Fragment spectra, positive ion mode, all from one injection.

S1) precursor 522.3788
strong (>30%): 203.1725 215.1410 421.3080 [C29H41O2+] 423.3380 451.3199 [C30H43O3+ (loss of H9NO3)] 459.3358
medium (5-30%): 95.0855 [C7H11+] 133.0990 159.1152 163.1438 173.1370 177.1635 [C13H21+] 189.1244 189.1647 [C14H21+] 221.1519 [C14H21O2+] 227.1369 247.1630 393.3139 [C28H41O+] 405.3275 441.3302 469.3256 487.3209
Annotation?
Ion formula probably C30H52NO6+. Confidence 0.81. RT = 385 s

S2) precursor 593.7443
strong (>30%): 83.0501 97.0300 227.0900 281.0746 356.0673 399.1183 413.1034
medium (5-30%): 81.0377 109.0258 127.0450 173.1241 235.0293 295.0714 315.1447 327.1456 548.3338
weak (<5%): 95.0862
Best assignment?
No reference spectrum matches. Formula: undetermined. Low-mass fragments fit 97.0300 C5H5O2+, 83.0501 C5H7O+. RT = 385 s

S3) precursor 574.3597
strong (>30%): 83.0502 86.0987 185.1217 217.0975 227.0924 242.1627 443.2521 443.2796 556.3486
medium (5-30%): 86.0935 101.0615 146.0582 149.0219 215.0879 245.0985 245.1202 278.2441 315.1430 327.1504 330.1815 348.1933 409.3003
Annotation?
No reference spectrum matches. Formula: undetermined. Neutral losses: H2O to 556.3486. Low-mass fragments fit 83.0502 C5H7O+. RT = 388 s

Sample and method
Source given for the study: unidentified soil organisms
Instrument: TripleTOF 5600
Material: soil
Method: positive mode, TripleTOF 5600
Project: Nitrogen deposition soil samples
Tags: untargeted soil metabolomics
Repository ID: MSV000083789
